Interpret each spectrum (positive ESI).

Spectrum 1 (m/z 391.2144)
# Large (33-100%)
81.070 [C6H9+] 93.070 [C7H9+] 95.086 [C7H11+] 107.086 [C8H11+] 109.101 [C8H13+] 121.101 135.117 [C10H15+] 147.117 [C11H15+] 149.023 [C8H5O3+] 277.216 [C18H29O2+ (loss of CH6O4S)] 309.257 327.268 355.263 373.274
Assignment: Best ion formula, uncertain: C19H35O6S+. Another ion of the same compound would help confirm this. Retention 271 s.

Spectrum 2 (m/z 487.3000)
# Large (33-100%)
81.070 [C6H9+] 93.070 [C7H9+] 95.086 [C7H11+] 107.085 [C8H11+] 109.101 [C8H13+] 119.086 [C9H11+] 121.101 133.101 145.102 [C11H13+] 147.117 [C11H15+] 159.117 [C12H15+] 161.133 [C12H17+] 173.132 [C13H17+] 187.148 [C14H19+]
Assignment: Best ion formula, uncertain: C27H44NaO6+. Another ion of the same compound would help confirm this. Retention 271 s.

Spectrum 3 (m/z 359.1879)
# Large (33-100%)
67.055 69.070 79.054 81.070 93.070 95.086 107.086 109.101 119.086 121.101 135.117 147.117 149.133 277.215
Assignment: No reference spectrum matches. Formula candidates: C18H31O5S+ 0.20. By mass alone: 149.133 C11H17+, 147.117 C11H15+, 135.117 C10H15+, 119.086 C9H11+, 109.101 C8H13+, 107.086 C8H11+, 95.086 C7H11+, 93.070 C7H9+, 81.070 C6H9+, 79.054 C6H7+, 69.070 C5H9+, 67.055 C5H7+. Retention 272 s.

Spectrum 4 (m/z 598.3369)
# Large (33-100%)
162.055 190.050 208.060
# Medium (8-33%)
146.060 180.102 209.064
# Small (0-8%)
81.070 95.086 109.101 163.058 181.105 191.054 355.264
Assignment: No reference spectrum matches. Formula candidates: C31H52NO8S+ 0.10. Retention 272 s.

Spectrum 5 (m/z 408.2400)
# Large (33-100%)
67.055 [C5H7+] 69.070 [C5H9+] 81.070 [C6H9+] 83.086 [C6H11+] 93.070 [C7H9+] 95.086 [C7H11+] 107.086 [C8H11+] 109.101 [C8H13+] 121.101 135.117 [C10H15+] 149.132 [C11H17+] 277.216 [C18H29O2+ (loss of CH9NO4S)] 359.189 [C18H31O5S+ (loss of CH7NO)]
# Medium (8-33%)
173.117 [C9H17O3+]
Assignment: C19H38NO6S+; most likely C19H34O6S as [M+NH4]+. No structure assigned. Retention 273 s.

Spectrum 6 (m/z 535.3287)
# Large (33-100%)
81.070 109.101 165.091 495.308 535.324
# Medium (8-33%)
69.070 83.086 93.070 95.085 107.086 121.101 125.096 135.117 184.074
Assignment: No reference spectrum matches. No formula scored well. By mass alone: 135.117 C10H15+, 109.101 C8H13+, 107.086 C8H11+, 95.085 C7H11+, 93.070 C7H9+, 83.086 C6H11+, 81.070 C6H9+, 69.070 C5H9+. Retention 273 s.

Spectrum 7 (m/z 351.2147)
# Large (33-100%)
351.215 [C18H32NaO5+ (precursor)]
# Small (0-8%)
69.070 [C5H9+] 71.086 [C5H11+] 81.070 [C6H9+] 93.070 [C7H9+] 95.085 [C7H11+] 107.086 [C8H11+] 121.101 133.102 195.100 [C9H16NaO3+ (loss of C9H16O2)] 257.148 270.137 333.205 [C18H30NaO4+ (loss of H2O)] 334.237
Assignment: C18H32NaO5+; most likely C18H32O5 as [M+Na]+. No structure assigned. Another ion of the same compound would help confirm this. Retention 273 s.

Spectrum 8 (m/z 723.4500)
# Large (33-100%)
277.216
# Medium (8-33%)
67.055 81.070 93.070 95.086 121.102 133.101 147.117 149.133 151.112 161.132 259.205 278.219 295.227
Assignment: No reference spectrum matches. Formula candidates: C36H67O14+ 0.26. By mass alone: 161.132 C12H17+, 151.112 C10H15O+, 149.133 C11H17+, 147.117 C11H15+, 95.086 C7H11+, 93.070 C7H9+, 81.070 C6H9+, 67.055 C5H7+. Retention 274 s.

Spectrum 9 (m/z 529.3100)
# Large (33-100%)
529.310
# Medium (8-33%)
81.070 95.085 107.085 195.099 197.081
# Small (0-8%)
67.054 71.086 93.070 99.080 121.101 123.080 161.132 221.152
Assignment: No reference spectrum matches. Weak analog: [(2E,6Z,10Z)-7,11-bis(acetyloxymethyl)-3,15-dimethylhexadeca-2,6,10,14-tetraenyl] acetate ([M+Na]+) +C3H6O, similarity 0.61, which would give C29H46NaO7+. Formula candidates: C29H46NaO7+ 0.10. By mass alone: 161.132 C12H17+, 107.085 C8H11+, 95.085 C7H11+, 93.070 C7H9+, 81.070 C6H9+, 71.086 C5H11+, 67.054 C5H7+. Retention 274 s.

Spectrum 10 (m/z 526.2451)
# Large (33-100%)
197.081 [C10H13O4+]
# Medium (8-33%)
81.070 [C6H9+] 93.070 [C7H9+] 95.086 [C7H11+] 109.101 [C8H13+] 123.117 [C9H15+] 126.022 [C2H8NO3S+] 140.068 151.076 [C9H11O2+] 198.084
# Small (0-8%)
107.086 [C8H11+] 119.086 [C9H11+] 121.101 237.112 [C13H17O4+]
Assignment: Best ion formula, uncertain: C26H40NO8S+. This scan alone may not settle the call. Retention 275 s.
Ranked candidates for C26H39NO8S [M+H]+: COc1c(O)c(C)c(CC=C(C)CCC=C(C)CCC=C(C)C(=O)NCCS(=O)(=O)O)c(O)c1OC (in silico), p=0.10; other, p=0.90

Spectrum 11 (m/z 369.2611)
# Large (33-100%)
85.029 [C4H5O2+] 369.259 [C19H38NaO5+ (precursor)]
# Medium (8-33%)
60.081 81.070 [C6H9+] 95.086 [C7H11+]
# Small (0-8%)
67.055 [C5H7+] 69.070 [C5H9+] 83.086 [C6H11+] 107.086 [C8H11+] 109.101 [C8H13+] 121.101 123.117 [C9H15+] 133.101 189.164 [C14H21+ (loss of C5H17NaO5)]
Assignment: Best ion formula, uncertain: C19H38NaO5+. Retention 275 s.

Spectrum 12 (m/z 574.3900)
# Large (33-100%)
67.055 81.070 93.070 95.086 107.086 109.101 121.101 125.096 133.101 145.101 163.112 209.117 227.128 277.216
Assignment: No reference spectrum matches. Formula candidates: C37H52NO4+ 0.28. By mass alone: 145.101 C11H13+, 109.101 C8H13+, 107.086 C8H11+, 95.086 C7H11+, 93.070 C7H9+, 81.070 C6H9+, 67.055 C5H7+. Retention 275 s.

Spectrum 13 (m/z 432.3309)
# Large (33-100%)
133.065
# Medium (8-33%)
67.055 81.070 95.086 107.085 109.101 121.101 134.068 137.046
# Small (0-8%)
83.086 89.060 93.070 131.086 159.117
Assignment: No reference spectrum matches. Formula candidates: C23H46NO6+ 0.37. By mass alone: 159.117 C12H15+, 131.086 C10H11+, 109.101 C8H13+, 107.085 C8H11+, 95.086 C7H11+, 93.070 C7H9+, 89.060 C4H9O2+, 83.086 C6H11+, 81.070 C6H9+, 67.055 C5H7+. Retention 276 s.

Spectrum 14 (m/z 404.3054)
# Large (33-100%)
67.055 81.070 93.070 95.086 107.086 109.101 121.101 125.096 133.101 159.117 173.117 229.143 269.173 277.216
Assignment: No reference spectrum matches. No formula scored well. By mass alone: 159.117 C12H15+, 109.101 C8H13+, 107.086 C8H11+, 95.086 C7H11+, 93.070 C7H9+, 81.070 C6H9+, 67.055 C5H7+. Retention 276 s.

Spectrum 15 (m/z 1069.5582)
# Large (33-100%)
85.029 [C4H5O2+] 95.086 [C7H11+] 127.039 [C6H7O3+] 141.018 [C6H5O4+] 145.050 [C6H9O4+] 423.362 [C30H47O+]
# Medium (8-33%)
71.049 [C4H7O+] 109.101 [C8H13+] 177.164 [C13H21+] 201.164 [C15H21+] 203.180 [C15H23+] 217.195 [C16H25+] 405.352 [C30H45+] 424.366
Assignment: [M+H]+ of C54H84O21; probably Soyasaponin bg, CC1=C(O)C(=O)CC(OC2CC(C)(C)CC3C4=CCC5C6(C)CCC(OC7OC(C(=O)O)C(O)C(O)C7OC7OC(CO)C(O)C(O)C7OC7OC(C)C(O)C(O)C7O)C(C)(CO)C6CCC5(C)C4(C)CCC23C)O1 or a near isomer. Retention 277 s.
Ranked candidates: Soyasaponin bg, CC1=C(O)C(=O)CC(OC2CC(C)(C)CC3C4=CCC5C6(C)CCC(OC7OC(C(=O)O)C(O)C(O)C7OC7OC(CO)C(O)C(O)C7OC7OC(C)C(O)C(O)C7O)C(C)(CO)C6CCC5(C)C4(C)CCC23C)O1 as [M+H]+, p=0.21; Primulic acid, CC1OC(OC2C(OC3CCC4(C)C(CCC5(C)C4CC=C4C6CC(C)(C)CCC6(CO)C(O)CC45C)C3(C)C)OC(C(=O)O)C(OC3OC(COC4OC(CO)C(O)C(O)C4O)C(O)C(O)C3O)C2O)C(O)C(O)C1O as [M+H-2H2O]+, p=0.03; other, p=0.76

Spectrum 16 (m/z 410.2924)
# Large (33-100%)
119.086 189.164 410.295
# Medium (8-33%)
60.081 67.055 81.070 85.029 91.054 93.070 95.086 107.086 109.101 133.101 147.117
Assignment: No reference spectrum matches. Formula candidates: C23H40NO5+ 0.32. By mass alone: 147.117 C11H15+, 119.086 C9H11+, 109.101 C8H13+, 107.086 C8H11+, 95.086 C7H11+, 93.070 C7H9+, 91.054 C7H7+, 85.029 C4H5O2+, 81.070 C6H9+, 67.055 C5H7+, 60.081 C3H10N+. Often a marker: 91.054 (benzyl or tropylium), 85.029 (the acylcarnitine marker); isomers are possible. Retention 278 s.

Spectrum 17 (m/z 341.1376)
# Large (33-100%)
165.018 [C8H5O4+ (loss of C12H16O)] 183.029 [C8H7O5+ (loss of C12H14)] 285.075 [C16H13O5+ (loss of C4H8)] 341.138 [C20H21O5+ (precursor)]
# Medium (8-33%)
95.086 [C7H11+] 166.022 173.060 [C11H9O2+ (loss of C9H12O3)] 286.080
# Small (0-8%)
107.049 [C7H7O+] 107.086 [C8H11+] 121.065 [C8H9O+] 147.044 [C9H7O2+ (loss of C11H14O3)] 184.032 267.123
Assignment: [M+H]+ of C20H20O5; probably 6-Prenylnaringenin, CC(C)=CCc1c(O)cc2c(c1O)C(=O)CC(c1ccc(O)cc1)O2 or a near isomer. Retention 278 s.
Ranked candidates for C20H20O5 [M+H]+: 8-Prenylnaringenin, CC(C)=CCc1c(O)cc(O)c2c1OC(c1ccc(O)cc1)CC2=O, p=0.30; 6-Prenylnaringenin, CC(C)=CCc1c(O)cc2c(c1O)C(=O)CC(c1ccc(O)cc1)O2, p=0.21; other, p=0.49

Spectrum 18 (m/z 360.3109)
# Large (33-100%)
81.070 [C6H9+] 95.086 [C7H11+] 109.101 [C8H13+] 121.101 123.117 [C9H15+] 279.231 [C18H31O2+ (loss of C2H11NO2)]
# Medium (8-33%)
67.055 [C5H7+] 69.070 [C5H9+] 97.101 [C7H13+] 107.086 [C8H11+] 125.096 [C8H13O+] 135.117 [C10H15+] 173.117 [C9H17O3+ (loss of C11H25NO)] 261.221 [C18H29O+ (loss of C2H13NO3)]
Assignment: C20H42NO4+; most likely C20H38O4 as [M+NH4]+. No structure assigned. Retention 279 s.

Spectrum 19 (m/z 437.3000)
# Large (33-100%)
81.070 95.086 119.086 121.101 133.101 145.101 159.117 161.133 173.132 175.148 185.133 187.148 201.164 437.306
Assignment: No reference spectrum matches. Formula candidates: C24H41N2O5+ 0.71. If right, neutral C24H40N2O5, [M+H]+. Under C24H41N2O5+: peaks explained: 201.164 C15H21+, 187.148 C14H19+, 185.133 C14H17+, 175.148 C13H19+, 173.132 C13H17+, 161.133 C12H17+, 159.117 C12H15+, 145.101 C11H13+, 119.086 C9H11+, 95.086 C7H11+, 81.070 C6H9+. Retention 281 s.

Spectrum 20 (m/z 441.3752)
# Large (33-100%)
81.070 [C6H9+] 85.029 [C4H5O2+] 95.086 [C7H11+] 107.086 [C8H11+] 109.101 [C8H13+] 119.086 [C9H11+] 121.101 123.117 [C9H15+] 133.101 135.117 [C10H15+] 147.117 [C11H15+] 161.133 [C12H17+] 175.148 [C13H19+] 203.179 [C15H23+]
Assignment: Composition C30H49O2+; not identified further. This scan alone may not settle the call. Retention 281 s.

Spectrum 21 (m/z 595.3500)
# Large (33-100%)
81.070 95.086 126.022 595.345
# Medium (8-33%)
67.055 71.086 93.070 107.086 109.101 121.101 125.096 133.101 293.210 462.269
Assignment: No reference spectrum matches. No formula scored well. By mass alone: 109.101 C8H13+, 107.086 C8H11+, 95.086 C7H11+, 93.070 C7H9+, 81.070 C6H9+, 71.086 C5H11+, 67.055 C5H7+. Retention 282 s.

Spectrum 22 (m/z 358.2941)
# Large (33-100%)
81.070 [C6H9+] 95.086 [C7H11+] 107.086 [C8H11+] 109.101 [C8H13+] 119.086 [C9H11+] 121.101 133.101 135.117 [C10H15+] 147.117 [C11H15+] 149.132 [C11H17+] 161.133 [C12H17+ (loss of C8H23NO4)] 215.180 247.169 261.185
Assignment: Composition C20H40NO4+; not identified further. This scan alone may not settle the call. Retention 283 s.

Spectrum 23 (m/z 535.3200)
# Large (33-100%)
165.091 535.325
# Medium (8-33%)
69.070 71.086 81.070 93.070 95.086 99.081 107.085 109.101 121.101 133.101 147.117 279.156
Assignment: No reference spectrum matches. No formula scored well. By mass alone: 147.117 C11H15+, 109.101 C8H13+, 107.085 C8H11+, 95.086 C7H11+, 93.070 C7H9+, 81.070 C6H9+, 71.086 C5H11+, 69.070 C5H9+. Retention 284 s.

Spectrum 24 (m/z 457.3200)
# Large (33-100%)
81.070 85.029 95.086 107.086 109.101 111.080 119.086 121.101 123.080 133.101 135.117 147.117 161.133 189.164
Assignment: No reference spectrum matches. Formula candidates: C31H41N2O+ 0.47. By mass alone: 161.133 C12H17+, 147.117 C11H15+, 135.117 C10H15+, 119.086 C9H11+, 109.101 C8H13+, 107.086 C8H11+, 95.086 C7H11+, 85.029 C4H5O2+, 81.070 C6H9+. Retention 285 s.

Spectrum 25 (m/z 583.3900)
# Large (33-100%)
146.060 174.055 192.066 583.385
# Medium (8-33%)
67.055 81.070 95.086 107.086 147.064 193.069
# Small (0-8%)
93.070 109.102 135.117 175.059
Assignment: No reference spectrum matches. No formula scored well. By mass alone: 135.117 C10H15+, 109.102 C8H13+, 107.086 C8H11+, 95.086 C7H11+, 93.070 C7H9+, 81.070 C6H9+, 67.055 C5H7+. Retention 285 s.

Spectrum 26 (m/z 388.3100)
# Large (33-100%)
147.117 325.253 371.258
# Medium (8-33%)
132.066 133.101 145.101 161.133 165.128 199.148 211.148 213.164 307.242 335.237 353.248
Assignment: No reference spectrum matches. No formula scored well. By mass alone: 161.133 C12H17+, 147.117 C11H15+, 145.101 C11H13+, 132.066 C5H10NO3+. Retention 286 s.

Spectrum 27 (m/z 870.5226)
# Large (33-100%)
85.028 [C4H5O2+] 97.028 [C5H5O2+] 109.028 [C6H5O2+] 127.039 [C6H7O3+] 187.060 [C8H11O5+]
# Medium (8-33%)
81.034 [C5H5O+] 95.085 [C7H11+] 169.050 [C8H9O4+] 229.069 247.081 [C10H15O7+] 423.361 [C30H47O+] 441.372 [C30H49O2+]
# Small (0-8%)
69.034 [C4H5O+] 71.049 [C4H7O+]
Assignment: C45H76NO15+; most likely C45H72O15 as [M+NH4]+. No structure assigned. Retention 287 s.

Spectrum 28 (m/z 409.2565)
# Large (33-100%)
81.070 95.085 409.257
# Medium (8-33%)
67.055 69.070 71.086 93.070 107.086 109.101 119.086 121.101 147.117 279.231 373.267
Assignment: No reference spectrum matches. No formula scored well. By mass alone: 147.117 C11H15+, 119.086 C9H11+, 109.101 C8H13+, 107.086 C8H11+, 95.085 C7H11+, 93.070 C7H9+, 81.070 C6H9+, 71.086 C5H11+, 69.070 C5H9+, 67.055 C5H7+. Retention 287 s.

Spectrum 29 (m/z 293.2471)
# Large (33-100%)
67.055 [C5H7+] 81.070 [C6H9+] 95.086 [C7H11+ (loss of C12H22O2)] 109.101 [C8H13+ (loss of C11H20O2)]
# Medium (8-33%)
69.070 [C5H9+] 93.070 [C7H9+] 95.049 [C6H7O+ (loss of C13H26O)] 107.086 [C8H11+ (loss of C11H22O2)] 121.101 123.117 [C9H15+ (loss of C10H18O2)] 135.117 [C10H15+ (loss of C9H18O2)] 137.132 [C10H17+ (loss of C9H16O2)] 151.112 [C10H15O+ (loss of C9H18O)] 293.247 [C19H33O2+ (precursor)]
Assignment: A weak lead: FA 18:3 methyl ester, C19H32O2, [M+H]+. Retention 288 s.

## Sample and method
Source: Mus musculus
Mass spectrometer: Q Exactive
Preparation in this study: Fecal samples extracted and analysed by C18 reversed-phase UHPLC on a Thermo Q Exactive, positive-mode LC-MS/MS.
Medium: regular chow diet
Time: before sleep disruption
Strain: C57BL/6N
Material: feces
Treatment: control (no sleep disruption)
Latitude and longitude as deposited: 42.06 N, 87.67 W
Method: C18 RP UHPLC, Q Exactive, positive mode
Data set: ONR MouseStudy
